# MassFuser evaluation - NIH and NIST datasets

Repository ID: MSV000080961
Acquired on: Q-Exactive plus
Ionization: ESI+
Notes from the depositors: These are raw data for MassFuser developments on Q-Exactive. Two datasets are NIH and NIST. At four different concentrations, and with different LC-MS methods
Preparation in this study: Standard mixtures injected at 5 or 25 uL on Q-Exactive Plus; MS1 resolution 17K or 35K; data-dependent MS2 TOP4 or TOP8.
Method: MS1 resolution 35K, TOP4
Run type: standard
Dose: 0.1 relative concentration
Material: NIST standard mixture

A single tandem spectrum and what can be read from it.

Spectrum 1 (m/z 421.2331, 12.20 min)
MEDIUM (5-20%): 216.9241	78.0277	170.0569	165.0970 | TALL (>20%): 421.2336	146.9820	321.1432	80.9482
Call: [M+Na]+ of C18H39O7P; a weak lead is Tri(butoxyethyl)phosphate, CCCCOCCOP(=O)(OCCOCCCC)OCCOCCCC or something close to it. (p = 0.64).
Chance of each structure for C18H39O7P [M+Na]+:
  49% Tri(butoxyethyl)phosphate, CCCCOCCOP(=O)(OCCOCCCC)OCCOCCCC
  13% tris[2-(2-methylpropoxy)ethyl] phosphate, CC(C)COCCOP(=O)(OCCOCC(C)C)OCCOCC(C)C
  38% none of these
Peaks:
  421.2336 = C18H39NaO7P+ (precursor)
  321.1432 = C12H27NaO6P+ (loss of C6H12O)
  170.0569 = C8H10O4+•
  146.9820 = C2H5NaO4P+
